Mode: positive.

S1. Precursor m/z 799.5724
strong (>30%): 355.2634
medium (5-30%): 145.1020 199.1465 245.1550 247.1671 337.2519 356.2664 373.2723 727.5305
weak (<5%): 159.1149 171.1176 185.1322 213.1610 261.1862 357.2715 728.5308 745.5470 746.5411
Ion C48H79O9+, likely [M+H]+ of C48H78O9; structure open. This scan alone may not settle the call. tR 303 s.
Chance of each structure for C48H78O9 [M+H]+: CC(CCC(=O)OC1CCC2(C)C(C1)CC(O)C1C2CC(O)C2(C)C(C(C)CCC(=O)O)CCC12)C1CCC2C3C(O)CC4CC(O)CCC4(C)C3CC(O)C12C (39%) | CC(CCC(=O)OC(=O)CCC(C)C1CCC2C3C(O)CC4CC(O)CCC4(C)C3CC(O)C12C)C1CCC2C3C(O)CC4CC(O)CCC4(C)C3CC(O)C12C (6%) | other (55%)

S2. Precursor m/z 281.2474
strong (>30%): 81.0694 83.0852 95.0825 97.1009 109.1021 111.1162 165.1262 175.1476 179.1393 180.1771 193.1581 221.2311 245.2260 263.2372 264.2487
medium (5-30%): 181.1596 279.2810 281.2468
Assigned ions: 263.2372 C18H31O+, 245.2260 C18H29+, 97.1009 C7H13+, 83.0852 C6H11+. Tentatively the lipid FA 18:2 (C18H32O2, [M+H]+). tR 298 s.

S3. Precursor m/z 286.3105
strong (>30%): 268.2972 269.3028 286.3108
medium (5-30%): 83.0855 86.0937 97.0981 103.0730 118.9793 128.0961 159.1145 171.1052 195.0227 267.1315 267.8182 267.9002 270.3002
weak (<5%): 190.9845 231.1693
The ion is C18H40NO+. This scan alone may not settle the call. tR 298 s.

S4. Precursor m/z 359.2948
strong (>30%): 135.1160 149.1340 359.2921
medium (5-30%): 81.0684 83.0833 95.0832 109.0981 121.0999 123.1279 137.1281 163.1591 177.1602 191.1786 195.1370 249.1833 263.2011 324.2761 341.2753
Peaks explained: 195.1370 C12H19O2+, 135.1160 C10H15+. The ion is C24H39O2+. tR 305 s.

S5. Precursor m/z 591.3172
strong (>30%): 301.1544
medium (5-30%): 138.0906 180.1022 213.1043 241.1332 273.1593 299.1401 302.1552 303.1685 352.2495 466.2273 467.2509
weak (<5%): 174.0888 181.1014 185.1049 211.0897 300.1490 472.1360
Fragment formulas: 303.1685 C17H23N2O3+, 301.1544 C17H21N2O3+. Tentative composition C33H43N4O6+. Class: Tetrapyrroles and derivatives. tR 301 s.

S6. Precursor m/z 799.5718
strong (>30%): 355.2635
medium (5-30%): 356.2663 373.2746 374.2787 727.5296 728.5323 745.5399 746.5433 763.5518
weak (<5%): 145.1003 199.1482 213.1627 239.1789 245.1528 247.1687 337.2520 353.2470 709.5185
Tentative composition C48H79O9+. tR 304 s.

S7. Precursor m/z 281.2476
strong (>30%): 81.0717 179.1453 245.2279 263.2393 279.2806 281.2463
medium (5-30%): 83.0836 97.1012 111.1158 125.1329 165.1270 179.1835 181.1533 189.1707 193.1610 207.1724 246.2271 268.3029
The ion is C18H33O2+. tR 299 s.

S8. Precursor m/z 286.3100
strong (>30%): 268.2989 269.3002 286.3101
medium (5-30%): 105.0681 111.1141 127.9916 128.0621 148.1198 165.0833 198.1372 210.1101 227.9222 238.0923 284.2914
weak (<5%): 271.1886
Tentatively the lipid SPB 18:0;O (C18H39NO, [M+H]+). This scan alone may not settle the call. tR 299 s.

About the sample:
Organism or sample type: Homo sapiens
Instrument: maXis
Clinical group: healthy
Extract: methanol-water (1:1)
Material: feces
Method: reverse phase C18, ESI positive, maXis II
Project: twin study
Accession: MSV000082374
